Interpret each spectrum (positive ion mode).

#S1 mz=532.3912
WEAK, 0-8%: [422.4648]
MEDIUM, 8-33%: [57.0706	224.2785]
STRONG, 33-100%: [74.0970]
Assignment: Tentative composition C32H55NO3P+. Class: Benzene and substituted derivatives. This scan alone may not settle the call. It comes off at 6.5 min.
Peaks: 57.0706 = C4H9+

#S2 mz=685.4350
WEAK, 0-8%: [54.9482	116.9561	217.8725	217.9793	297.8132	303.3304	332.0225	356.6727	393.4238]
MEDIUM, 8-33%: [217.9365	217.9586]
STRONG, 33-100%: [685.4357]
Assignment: Ion formula C42H63NaO4P+; adduct and structure open. This ion alone may not settle the call. It comes off at 6.5 min.

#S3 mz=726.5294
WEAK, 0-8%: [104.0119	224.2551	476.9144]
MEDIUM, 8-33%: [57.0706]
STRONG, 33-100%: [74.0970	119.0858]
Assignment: Candidate ion formulas, none certain: C44H72NO7+ 0.58. If right, neutral C44H71NO7, [M+H]+. Under C44H72NO7+: fragments: 119.0858 C9H11+, 74.0970 C4H12N+, 57.0706 C4H9+. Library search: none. It comes off at 6.8 min.

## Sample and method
The study covers: Botrytis cinerea, Bacillus subtilis
Acquired on: Q Exactive HF
Method: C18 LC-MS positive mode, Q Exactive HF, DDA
Data set: Botrytis-Bacillus - Interaction
